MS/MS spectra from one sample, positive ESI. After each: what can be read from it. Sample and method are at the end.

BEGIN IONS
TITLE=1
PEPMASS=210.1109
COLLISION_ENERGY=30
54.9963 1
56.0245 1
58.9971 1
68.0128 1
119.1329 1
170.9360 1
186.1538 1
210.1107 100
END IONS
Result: Composition C9H17NNaO3+; not identified further. This ion alone may not settle the call.

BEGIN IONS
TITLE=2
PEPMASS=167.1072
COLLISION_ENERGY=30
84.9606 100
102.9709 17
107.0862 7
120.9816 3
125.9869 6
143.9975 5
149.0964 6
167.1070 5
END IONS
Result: Composition C10H15O2+; not identified further. May be an in-source fragment. Much of the strong signal is not assigned to this ion.

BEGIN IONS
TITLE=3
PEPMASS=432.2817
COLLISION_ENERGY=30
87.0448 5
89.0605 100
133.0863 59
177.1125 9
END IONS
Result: Likely Nonaethylene glycol, OCCOCCOCCOCCOCCOCCOCCOCCOCCO (C18H38O10, [M+NH4]+). Class: Organooxygen compounds.
Peak assignments: 87.0448 = C4H7O2+; 89.0605 = C4H9O2+ (*CCOCCO); 133.0863 = C6H13O3+ (*CCOCCOCCO); 177.1125 = C8H17O4+ (*CCOCCOCCOCCO)
Possible structures for C18H38O10 [M+NH4]+ (probability): Nonaethylene glycol, OCCOCCOCCOCCOCCOCCOCCOCCOCCO: 0.84; not listed: 0.16

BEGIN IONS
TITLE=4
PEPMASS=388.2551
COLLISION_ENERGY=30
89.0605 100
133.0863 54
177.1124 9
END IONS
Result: Likely Octaethylene glycol, OCCOCCOCCOCCOCCOCCOCCOCCO (C16H34O9, [M+NH4]+). Class: Organooxygen compounds.
Peak assignments: 89.0605 = C4H9O2+ (*CCOCCO); 133.0863 = C6H13O3+ (*CCOCCOCCO); 177.1124 = C8H17O4+ (*CCOCCOCCOCCO)
Possible structures for C16H34O9 [M+NH4]+ (probability): Octaethylene glycol, OCCOCCOCCOCCOCCOCCOCCOCCO: 0.89; not listed: 0.11

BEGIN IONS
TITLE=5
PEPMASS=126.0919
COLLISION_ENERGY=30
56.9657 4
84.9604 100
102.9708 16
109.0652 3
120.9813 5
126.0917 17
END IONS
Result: Composition C7H12NO+; not identified further. Much of the strong signal is not assigned to this ion.

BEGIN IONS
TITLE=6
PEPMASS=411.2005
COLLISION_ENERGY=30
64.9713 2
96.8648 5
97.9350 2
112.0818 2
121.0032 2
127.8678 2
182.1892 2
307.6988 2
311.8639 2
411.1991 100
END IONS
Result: Ion formula probably C19H32NaO8+. This ion alone may not settle the call.

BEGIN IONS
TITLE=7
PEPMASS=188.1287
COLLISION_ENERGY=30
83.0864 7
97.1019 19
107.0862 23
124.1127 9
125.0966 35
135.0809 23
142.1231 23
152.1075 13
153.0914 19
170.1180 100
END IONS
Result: Tentatively 9-amino-9-oxononanoic acid, NC(=O)CCCCCCCC(=O)O (C9H17NO3, [M+H]+). Class: Fatty Acyls.
Peak assignments: 83.0864 = C6H11+; 97.1019 = C7H13+ (loss of C2H5NO3); 107.0862 = C8H11+ (loss of CH7NO3); 124.1127 = C8H14N+ (loss of CH2O2 + H2O); 125.0966 = C8H13O+ (loss of CH5NO2); 135.0809 = C9H11O+ (loss of 2 H2O + NH3); 142.1231 = C8H16NO+ (loss of CH2O2); 152.1075 = C9H14NO+ (loss of 2 H2O); 153.0914 = C9H13O2+ (loss of H2O + NH3); 170.1180 = C9H16NO2+ (loss of H2O)
Possible structures for C9H17NO3 [M+H]+ (probability): 9-amino-9-oxononanoic acid, NC(=O)CCCCCCCC(=O)O: 0.53; 8-amino-7-oxononanoic acid, CC(N)C(=O)CCCCCC(=O)O: 0.07; 8-amino-2-methyl-8-oxooctanoic acid, CC(CCCCCC(N)=O)C(=O)O: 0.05; not listed: 0.35

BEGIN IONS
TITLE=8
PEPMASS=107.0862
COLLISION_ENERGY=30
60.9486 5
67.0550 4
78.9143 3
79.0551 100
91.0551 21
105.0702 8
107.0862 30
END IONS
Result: Ion formula probably C8H11+.
Peak assignments: 79.0551 = C6H7+ (loss of C2H4); 91.0551 = C7H7+ (loss of CH4); 107.0862 = C8H11+ (precursor)

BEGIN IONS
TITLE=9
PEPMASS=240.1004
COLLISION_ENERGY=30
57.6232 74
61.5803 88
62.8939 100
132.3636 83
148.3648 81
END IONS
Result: Composition C10H19KNO3+; not identified further. This ion alone may not settle the call. Much of the strong signal is not assigned to this ion.

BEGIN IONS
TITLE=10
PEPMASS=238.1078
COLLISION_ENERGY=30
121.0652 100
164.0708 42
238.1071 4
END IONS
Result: Ion C12H16NO4+, likely [M+H]+ of C12H15NO4; structure open.
Peak assignments: 121.0652 = C8H9O+; 164.0708 = C9H10NO2+ (loss of C3H6O2); 238.1071 = C12H16NO4+ (precursor)

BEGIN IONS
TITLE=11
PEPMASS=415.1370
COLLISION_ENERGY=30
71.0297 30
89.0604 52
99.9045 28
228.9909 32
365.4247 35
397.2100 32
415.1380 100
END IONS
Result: Ion formula probably C20H24NaO8+. Much of the strong signal is not assigned to this ion.

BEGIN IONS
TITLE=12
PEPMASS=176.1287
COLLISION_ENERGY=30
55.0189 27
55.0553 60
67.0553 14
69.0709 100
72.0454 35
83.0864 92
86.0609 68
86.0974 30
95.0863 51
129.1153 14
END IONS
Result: Ion C8H18NO3+, likely [M+H]+ of C8H17NO3; structure open.
Peak assignments: 55.0189 = C3H3O+; 55.0553 = C4H7+; 67.0553 = C5H7+; 69.0709 = C5H9+; 72.0454 = C3H6NO+; 83.0864 = C6H11+ (loss of C2H7NO3); 86.0609 = C4H8NO+ (loss of C4H10O2); 86.0974 = C5H12N+ (loss of C3H6O3); 95.0863 = C7H11+ (loss of CH7NO3)

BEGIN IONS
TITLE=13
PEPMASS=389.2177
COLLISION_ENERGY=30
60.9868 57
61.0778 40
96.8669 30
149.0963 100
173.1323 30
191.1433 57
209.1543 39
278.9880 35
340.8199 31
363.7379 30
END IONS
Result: Ion C19H33O8+, likely [M+H]+ of C19H32O8; structure open. Much of the strong signal is not assigned to this ion.

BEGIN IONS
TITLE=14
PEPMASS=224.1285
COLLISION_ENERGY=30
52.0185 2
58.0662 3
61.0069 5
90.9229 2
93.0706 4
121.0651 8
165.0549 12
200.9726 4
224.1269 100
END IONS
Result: Losses from the precursor: C3H9N to 165.0549. Fragments with one fitting formula: 121.0651 C8H9O+, 93.0706 C7H9+, 52.0185 C3H2N+. No formula scored well. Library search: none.

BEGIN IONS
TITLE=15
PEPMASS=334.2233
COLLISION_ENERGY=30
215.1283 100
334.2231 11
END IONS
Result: Ranked ion formulas (unconfirmed): C16H32NO6+ 0.86. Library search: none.
